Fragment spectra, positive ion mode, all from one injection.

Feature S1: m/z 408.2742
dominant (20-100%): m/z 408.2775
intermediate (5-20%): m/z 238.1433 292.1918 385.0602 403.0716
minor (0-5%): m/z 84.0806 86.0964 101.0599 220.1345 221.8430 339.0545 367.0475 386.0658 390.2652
By mass alone: 101.0599 C5H9O2+, 86.0964 C5H12N+, 84.0806 C5H10N+. Commonly read as 86.0964 (leucine or isoleucine immonium), 84.0806 (lysine or pipecolate immonium), though other structures fit. No formula scored well. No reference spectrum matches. tR 189 s.

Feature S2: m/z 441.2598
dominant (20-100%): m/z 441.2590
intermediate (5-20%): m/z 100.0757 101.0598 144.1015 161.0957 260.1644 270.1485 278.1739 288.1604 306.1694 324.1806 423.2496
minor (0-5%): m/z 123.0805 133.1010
Neutral losses: H2O to 423.2496. Ranked ion formulas (unconfirmed): C22H37N2O7+ (63% of fragment height). If right, neutral C22H36N2O7, [M+H]+. Under C22H37N2O7+: fragment formulas: 324.1806 C17H26NO5+, 306.1694 C17H24NO4+. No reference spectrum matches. tR 189 s.

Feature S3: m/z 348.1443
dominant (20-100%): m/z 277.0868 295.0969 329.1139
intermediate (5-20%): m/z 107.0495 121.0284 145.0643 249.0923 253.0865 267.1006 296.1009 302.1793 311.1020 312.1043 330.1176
Likely formula C18H18O6 ([M+NH4]+, ion C18H22NO6+). Estimated probability 0.83. tR 190 s.
Chance of each structure for C18H18O6 [M+NH4]+: 0.11 O=C(O)CCc1ccc(O)c(-c2cc(CCC(=O)O)ccc2O)c1; 0.89 other

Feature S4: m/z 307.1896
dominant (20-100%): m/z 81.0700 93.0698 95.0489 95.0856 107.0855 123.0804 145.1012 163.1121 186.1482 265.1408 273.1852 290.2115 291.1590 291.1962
By mass alone: 163.1121 C11H15O+, 145.1012 C11H13+, 123.0804 C8H11O+, 107.0855 C8H11+, 95.0856 C7H11+, 95.0489 C6H7O+, 93.0698 C7H9+, 81.0700 C6H9+. No formula scored well. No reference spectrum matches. tR 190 s.

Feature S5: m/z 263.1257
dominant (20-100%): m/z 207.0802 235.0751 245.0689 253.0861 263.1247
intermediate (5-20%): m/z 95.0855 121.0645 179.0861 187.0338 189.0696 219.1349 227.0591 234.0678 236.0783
Neutral losses: CO2 to 219.1349. Tentative composition C13H20NaO4+. This scan alone may not settle the call. tR 191 s.

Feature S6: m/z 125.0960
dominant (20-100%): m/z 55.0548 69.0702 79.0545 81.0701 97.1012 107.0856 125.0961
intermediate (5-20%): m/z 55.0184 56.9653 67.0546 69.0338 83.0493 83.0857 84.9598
Neutral losses: H2O to 107.0856, CO to 97.1012, C3H6 to 83.0493, C2H6O to 79.0545. Likely formula C8H12O ([M+H]+, ion C8H13O+). Estimated probability 0.79. tR 192 s.

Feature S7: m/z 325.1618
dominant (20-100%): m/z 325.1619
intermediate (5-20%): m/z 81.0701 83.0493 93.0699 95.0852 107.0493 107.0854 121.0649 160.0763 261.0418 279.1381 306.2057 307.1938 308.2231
Tentative composition C15H26NaO6+. This scan alone may not settle the call. Estimated probability 0.74. tR 192 s.

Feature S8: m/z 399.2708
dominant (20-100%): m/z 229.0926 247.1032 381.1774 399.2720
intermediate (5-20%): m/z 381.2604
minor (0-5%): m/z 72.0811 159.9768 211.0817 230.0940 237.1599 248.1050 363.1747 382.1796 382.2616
Neutral losses: H2O to 381.2604. Tentative composition C20H40NaO6+. tR 192 s.

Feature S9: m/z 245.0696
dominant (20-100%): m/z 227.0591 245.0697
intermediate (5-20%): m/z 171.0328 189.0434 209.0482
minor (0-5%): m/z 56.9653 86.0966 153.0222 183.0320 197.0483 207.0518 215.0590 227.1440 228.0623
Likely metal adduct ion. Estimated probability 0.92. tR 193 s.

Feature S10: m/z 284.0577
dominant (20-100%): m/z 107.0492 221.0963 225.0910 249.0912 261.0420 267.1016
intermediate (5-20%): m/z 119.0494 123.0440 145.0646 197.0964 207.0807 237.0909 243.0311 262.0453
By mass alone: 145.0646 C10H9O+, 123.0440 C7H7O2+, 107.0492 C7H7O+. No formula scored well. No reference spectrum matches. tR 193 s.

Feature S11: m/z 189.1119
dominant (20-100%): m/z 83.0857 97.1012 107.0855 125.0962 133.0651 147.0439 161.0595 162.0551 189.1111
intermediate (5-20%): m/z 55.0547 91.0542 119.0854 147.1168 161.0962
Neutral losses: CH2O2 + H2O to 125.0962. Fragment formulas: 125.0962 C8H13O+, 107.0855 C8H11+, 97.1012 C7H13+, 91.0542 C7H7+, 83.0857 C6H11+, 55.0547 C4H7+. Likely formula C9H16O4 ([M+H]+, ion C9H17O4+). tR 194 s.

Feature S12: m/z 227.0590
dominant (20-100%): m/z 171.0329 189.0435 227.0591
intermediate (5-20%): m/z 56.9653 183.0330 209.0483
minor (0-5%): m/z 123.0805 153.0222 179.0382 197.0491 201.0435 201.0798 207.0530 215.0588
Likely metal adduct ion. Estimated probability 0.97. tR 194 s.

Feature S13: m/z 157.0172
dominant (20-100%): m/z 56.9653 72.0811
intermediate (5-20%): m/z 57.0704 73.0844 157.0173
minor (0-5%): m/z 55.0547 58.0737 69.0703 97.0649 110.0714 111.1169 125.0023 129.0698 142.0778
Likely inorganic or metal-containing ion. This scan alone may not settle the call. Estimated probability 0.78. tR 194 s.

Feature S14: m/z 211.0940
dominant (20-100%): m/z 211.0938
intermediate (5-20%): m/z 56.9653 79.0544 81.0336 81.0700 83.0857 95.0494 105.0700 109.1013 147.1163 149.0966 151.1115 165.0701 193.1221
By mass alone: 109.1013 C8H13+, 83.0857 C6H11+, 81.0700 C6H9+. No formula scored well. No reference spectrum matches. tR 195 s.

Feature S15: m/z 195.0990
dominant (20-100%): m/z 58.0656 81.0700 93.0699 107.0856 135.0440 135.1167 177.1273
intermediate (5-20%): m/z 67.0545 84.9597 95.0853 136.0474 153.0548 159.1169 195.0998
Tentative composition C9H16NaO3+. The call may need more than this one scan. tR 195 s.

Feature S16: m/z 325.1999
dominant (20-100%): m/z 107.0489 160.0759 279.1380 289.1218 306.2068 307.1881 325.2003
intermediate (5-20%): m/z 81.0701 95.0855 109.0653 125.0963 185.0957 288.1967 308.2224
By mass alone: 125.0963 C8H13O+, 109.0653 C7H9O+, 107.0489 C7H7O+, 95.0855 C7H11+, 81.0701 C6H9+. No formula scored well. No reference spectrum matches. tR 195 s.

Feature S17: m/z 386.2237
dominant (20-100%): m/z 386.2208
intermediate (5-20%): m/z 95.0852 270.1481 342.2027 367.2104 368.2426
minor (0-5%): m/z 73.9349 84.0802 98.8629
Tentative composition C25H28N3O+. This scan alone may not settle the call. tR 195 s.

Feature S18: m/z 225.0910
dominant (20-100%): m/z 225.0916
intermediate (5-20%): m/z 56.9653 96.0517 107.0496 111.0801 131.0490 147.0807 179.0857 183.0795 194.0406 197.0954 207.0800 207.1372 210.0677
Neutral losses: H2O to 207.0800, CO to 197.0954, C2H2O to 183.0795, CH2O2 to 179.0857. Peaks explained: 207.0800 C15H11O+, 197.0954 C14H13O+, 131.0490 C9H7O+, 107.0496 C7H7O+. Likely formula C15H12O2 ([M+H]+, ion C15H13O2+). Estimated probability 0.79. tR 196 s.
Chance of each structure for C15H12O2 [M+H]+: 0.09 4-(2H-chromen-2-yl)phenol, Oc1ccc(C2C=Cc3ccccc3O2)cc1; 0.05 pterocarpan, c1ccc2c(c1)OC1c3ccccc3OCC21; 0.04 2-[3-(2-hydroxyphenyl)propa-1,2-dienyl]phenol, Oc1ccccc1C=C=Cc1ccccc1O; 0.04 2-(2H-chromen-2-yl)phenol, Oc1ccccc1C1C=Cc2ccccc2O1; 0.03 2-phenyl-2H-chromen-8-ol, Oc1cccc2c1OC(c1ccccc1)C=C2; 0.75 other

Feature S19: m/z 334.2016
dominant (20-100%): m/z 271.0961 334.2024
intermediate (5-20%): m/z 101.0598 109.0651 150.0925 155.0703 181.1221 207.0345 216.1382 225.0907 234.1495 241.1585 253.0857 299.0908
Likely formula C19H27NO4 ([M+H]+, ion C19H28NO4+). This scan alone may not settle the call. Estimated probability 0.81. tR 196 s.

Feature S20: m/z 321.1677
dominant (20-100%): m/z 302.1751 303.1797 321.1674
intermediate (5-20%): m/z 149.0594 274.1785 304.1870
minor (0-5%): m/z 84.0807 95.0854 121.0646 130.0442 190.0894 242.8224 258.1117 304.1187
Tentative composition C16H26NaO5+. This scan alone may not settle the call. Much of the strong signal is not assigned to this ion. tR 200 s.

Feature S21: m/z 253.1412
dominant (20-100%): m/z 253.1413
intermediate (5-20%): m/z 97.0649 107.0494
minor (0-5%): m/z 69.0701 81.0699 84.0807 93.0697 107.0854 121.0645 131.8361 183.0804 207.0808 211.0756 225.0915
Tentative composition C12H22NaO4+. The call may need more than this one scan. Estimated probability 0.74. tR 201 s.

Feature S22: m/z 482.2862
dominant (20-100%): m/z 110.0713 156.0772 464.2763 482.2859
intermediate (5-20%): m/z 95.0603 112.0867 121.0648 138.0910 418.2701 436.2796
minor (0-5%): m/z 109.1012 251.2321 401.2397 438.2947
Neutral losses: H2O to 464.2763, CH2O2 + H2O to 418.2701. Assigned ions: 464.2763 C24H38N3O6+, 436.2796 C23H38N3O5+, 418.2701 C23H36N3O4+, 156.0772 C6H10N3O2+, 121.0648 C8H9O+, 110.0713 C5H8N3+. Likely formula C24H39N3O7 ([M+H]+, ion C24H40N3O7+). Estimated probability 0.86. tR 201 s.

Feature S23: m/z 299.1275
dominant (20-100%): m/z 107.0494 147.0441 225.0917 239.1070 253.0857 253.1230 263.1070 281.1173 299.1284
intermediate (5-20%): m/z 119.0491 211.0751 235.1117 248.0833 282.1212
Neutral losses: H2O to 281.1173, 2 H2O to 263.1070, C2H6O to 253.0857, C2H4O2 to 239.1070. Peaks explained: 281.1173 C18H17O3+, 263.1070 C18H15O2+, 253.0857 C16H13O3+, 147.0441 C9H7O2+. [M+H]+ of C18H18O4, probably Enterolactone, O=C1OCC(Cc2cccc(O)c2)C1Cc1cccc(O)c1. Estimated probability 0.72. tR 201 s.
Chance of each structure for C18H18O4 [M+H]+: 0.72 Enterolactone, O=C1OCC(Cc2cccc(O)c2)C1Cc1cccc(O)c1; 0.28 other

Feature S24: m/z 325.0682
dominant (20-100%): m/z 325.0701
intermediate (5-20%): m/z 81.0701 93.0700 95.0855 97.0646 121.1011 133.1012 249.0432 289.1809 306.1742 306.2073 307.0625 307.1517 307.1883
Tentative composition C16H14NaO6+. tR 201 s.

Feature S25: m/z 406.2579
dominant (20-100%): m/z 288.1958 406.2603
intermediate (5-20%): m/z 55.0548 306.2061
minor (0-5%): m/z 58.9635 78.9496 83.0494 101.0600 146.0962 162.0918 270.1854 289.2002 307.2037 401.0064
Likely formula C23H35NO5 ([M+H]+, ion C23H36NO5+). Estimated probability 0.75. tR 204 s.

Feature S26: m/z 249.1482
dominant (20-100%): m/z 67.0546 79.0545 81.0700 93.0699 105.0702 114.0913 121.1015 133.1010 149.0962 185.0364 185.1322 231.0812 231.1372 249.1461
Neutral losses: H2O to 231.1372, CH2O2 + H2O to 185.1322. Likely formula C15H20O3 ([M+H]+, ion C15H21O3+). Estimated probability 0.84. tR 205 s.

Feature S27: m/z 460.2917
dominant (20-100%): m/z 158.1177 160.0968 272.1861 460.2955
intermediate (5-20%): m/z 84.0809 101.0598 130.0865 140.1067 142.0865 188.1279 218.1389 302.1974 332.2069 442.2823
Fragments: 272.1861 C14H26NO4+, 188.1279 C9H18NO3+, 160.0968 C7H14NO3+, 158.1177 C8H16NO2+, 142.0865 C7H12NO2+, 140.1067 C8H14NO+. Tentative composition C23H42NO8+. Estimated probability 0.63. tR 205 s.

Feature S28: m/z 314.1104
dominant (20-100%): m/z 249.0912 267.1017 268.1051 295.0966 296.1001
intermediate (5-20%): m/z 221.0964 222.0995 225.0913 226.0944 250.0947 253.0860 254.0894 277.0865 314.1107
Neutral losses: H2O to 296.1001, CH2O2 to 268.1051, CH2O2 + H2O to 250.0947. Tentative composition C18H17O5+. What was isolated is the M+1 isotope of that ion. Estimated probability 0.77. tR 205 s.

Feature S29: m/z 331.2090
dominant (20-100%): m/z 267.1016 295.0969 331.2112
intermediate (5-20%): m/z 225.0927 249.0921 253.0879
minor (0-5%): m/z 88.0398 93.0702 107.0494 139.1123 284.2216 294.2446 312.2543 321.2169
Ion formula C15H32NaO6+; adduct and structure open. This ion alone may not settle the call. tR 206 s.

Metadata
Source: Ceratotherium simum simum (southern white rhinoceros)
Instrument: Q Exactive
Study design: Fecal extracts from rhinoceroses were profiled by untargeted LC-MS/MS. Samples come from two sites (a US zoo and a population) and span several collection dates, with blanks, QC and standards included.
Setting: zoo
Latitude and longitude as deposited: 32.88 N, 117.23 W
Extract: methanol-water (1:1)
Health: healthy
Sex: female
Method: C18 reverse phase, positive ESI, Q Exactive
Material: feces
Data set: SD Zoo - Rhino fecal samples 2019
Keywords: Rhino, fecal
Accession: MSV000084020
